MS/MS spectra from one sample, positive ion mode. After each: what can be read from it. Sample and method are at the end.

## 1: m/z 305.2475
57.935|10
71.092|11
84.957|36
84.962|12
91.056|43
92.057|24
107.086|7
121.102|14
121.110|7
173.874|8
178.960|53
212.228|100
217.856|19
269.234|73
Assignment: Tentative composition C20H33O2+. Elutes at 31.6 min.

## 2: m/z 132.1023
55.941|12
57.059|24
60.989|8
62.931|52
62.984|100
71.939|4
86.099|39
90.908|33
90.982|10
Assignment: Composition C6H14NO2+; not identified further. Much of the strong signal is not assigned to this ion. Elutes at 31.3 min.

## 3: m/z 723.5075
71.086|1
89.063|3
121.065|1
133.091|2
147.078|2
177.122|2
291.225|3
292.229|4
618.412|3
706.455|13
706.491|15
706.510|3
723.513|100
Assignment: Tentative composition C37H72NO12+. The selected precursor is its M+1 isotope peak. Elutes at 31.7 min.

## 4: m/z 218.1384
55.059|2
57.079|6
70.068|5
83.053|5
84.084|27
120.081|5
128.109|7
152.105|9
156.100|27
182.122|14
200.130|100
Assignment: Tentative composition C10H20NO4+. The call may need more than this one scan. Elutes at 31.4 min.
Fragment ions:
- 200.130 C10H18NO3+ (H2O lost)
- 120.081 C8H10N+ (C2H10O4 lost)

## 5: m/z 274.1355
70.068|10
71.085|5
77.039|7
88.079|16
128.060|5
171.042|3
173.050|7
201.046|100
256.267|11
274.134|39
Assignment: Tentative composition C16H21NOP+. Elutes at 31.4 min.
Fragment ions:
- 274.134 C16H21NOP+ (precursor)
- 201.046 C12H10OP+ (C4H11N lost)

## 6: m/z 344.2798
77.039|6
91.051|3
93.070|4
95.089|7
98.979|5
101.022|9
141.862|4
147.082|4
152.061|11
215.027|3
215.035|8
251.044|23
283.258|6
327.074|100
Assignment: Composition C19H38NO4+; not identified further. Much of the strong signal is not assigned to this ion. Elutes at 31.6 min.

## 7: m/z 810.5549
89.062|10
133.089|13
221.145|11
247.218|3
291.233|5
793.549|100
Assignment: Tentative composition C41H80NO14+. A better scan would help confirm this. Elutes at 31.6 min.

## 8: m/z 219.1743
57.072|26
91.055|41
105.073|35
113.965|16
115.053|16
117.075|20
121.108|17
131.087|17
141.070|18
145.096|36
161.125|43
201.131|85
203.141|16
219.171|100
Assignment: Fragments with one fitting formula: 91.055 C7H7+. No formula scored well. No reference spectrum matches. Elutes at 31.4 min.

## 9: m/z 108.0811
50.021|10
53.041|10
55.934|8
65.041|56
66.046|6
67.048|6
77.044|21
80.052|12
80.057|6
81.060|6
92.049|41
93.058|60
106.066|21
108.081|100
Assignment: Composition C7H10N+; not identified further. A better scan would help confirm this. Elutes at 31.4 min.

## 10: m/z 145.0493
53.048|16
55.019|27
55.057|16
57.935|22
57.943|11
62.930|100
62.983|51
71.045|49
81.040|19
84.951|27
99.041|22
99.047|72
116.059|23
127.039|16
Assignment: Composition C6H9O4+; not identified further. Much of the strong signal is not assigned to this ion. Elutes at 31.3 min.

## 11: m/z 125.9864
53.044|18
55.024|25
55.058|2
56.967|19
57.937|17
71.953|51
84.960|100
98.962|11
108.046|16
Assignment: Likely inorganic or metal-containing ion. Elutes at 31.3 min.

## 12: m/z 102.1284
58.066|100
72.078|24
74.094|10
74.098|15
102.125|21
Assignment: Tentative composition C6H16N+. A better scan would help confirm this. Elutes at 31.3 min.

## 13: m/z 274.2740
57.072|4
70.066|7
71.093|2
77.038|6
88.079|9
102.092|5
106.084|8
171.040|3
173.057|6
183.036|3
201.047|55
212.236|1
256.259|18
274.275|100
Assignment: C16H36NO2+; most likely C16H32O2 as [M+NH4]+. No structure assigned. Elutes at 31.4 min.

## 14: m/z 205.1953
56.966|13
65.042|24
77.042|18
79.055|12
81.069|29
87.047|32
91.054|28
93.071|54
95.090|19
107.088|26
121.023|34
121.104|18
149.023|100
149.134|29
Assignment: Composition C15H25+; not identified further. Much of the strong signal is not assigned to this ion. Elutes at 31.4 min.

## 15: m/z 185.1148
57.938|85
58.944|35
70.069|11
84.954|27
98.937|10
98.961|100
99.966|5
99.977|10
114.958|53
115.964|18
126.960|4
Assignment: Likely inorganic or metal-containing ion. Elutes at 31.4 min.

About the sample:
Source given for the study: vinegar
Instrument: Agilent 5977B,  TripleTOF5600
This injection: material: commercial vinegar
Project: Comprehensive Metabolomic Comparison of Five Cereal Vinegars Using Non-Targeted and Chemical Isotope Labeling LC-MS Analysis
Tags: GC-MS, LC-MS
MassIVE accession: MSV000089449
